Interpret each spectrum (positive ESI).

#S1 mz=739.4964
**main peaks, 25-100%** 263.137, 459.355, 737.475, 120.079 [C8H10N+], 86.096 [C5H12N+], 737.981, 116.069 [C5H10NO2+], 123.040 [C2H7N2O4+], 460.359
**other peaks, 0-25%** 346.270, 209.076 [C6H13N2O6+], 197.075 [C5H13N2O6+], 211.090 [C6H15N2O6+], 261.158, 255.117, 237.106 [C8H17N2O6+], 267.116, 364.280
Annotation: C42H67N4O7+; most likely C42H66N4O7 as [M+H]+. No structure assigned. Class: Carboxylic acids and derivatives. A better scan would help confirm this. Estimated probability 0.89. It comes off at 469 s.

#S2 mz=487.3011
**main peaks, 25-100%** 197.079 [C10H13O4+]
**other peaks, 0-25%** 123.041, 237.109 [C13H17O4+], 95.086 [C7H11+], 181.082, 137.057 [C8H9O2+], 223.093, 121.099 [C9H13+], 198.081, 209.078 [C11H13O4+], 169.084 [C9H13O3+], 149.132 [C11H17+], 179.066, 123.116 [C9H15+], 133.101 [C10H13+], 211.092, 205.082, 183.059
Annotation: Tentative composition C29H43O6+. A better scan would help confirm this. Estimated probability 0.81. It comes off at 474 s.

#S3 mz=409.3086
**main peaks, 25-100%** 151.073 [C9H11O2+], 191.105 [C12H15O2+]
**other peaks, 0-25%** 123.080 [C8H11O+], 177.087, 133.101 [C10H13+], 209.077, 223.090, 95.087 [C7H11+], 109.100 [C8H13+], 221.117, 152.078, 105.070 [C8H9+], 123.116 [C9H15+], 121.100 [C9H13+], 203.176, 81.068 [C6H9+], 217.119, 179.102
Annotation: Tentative composition C28H41O2+. A better scan would help confirm this. Estimated probability 0.83. It comes off at 475 s.

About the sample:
Source: Mus musculus
Mass spectrometer: maXis
Preparation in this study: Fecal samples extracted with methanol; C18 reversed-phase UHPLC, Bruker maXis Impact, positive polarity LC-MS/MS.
Material: feces
Extract: methanol
Method: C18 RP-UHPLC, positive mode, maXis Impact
Study: SEED Mouse Fecal
Keywords: mouse, fecal, SEED
Repository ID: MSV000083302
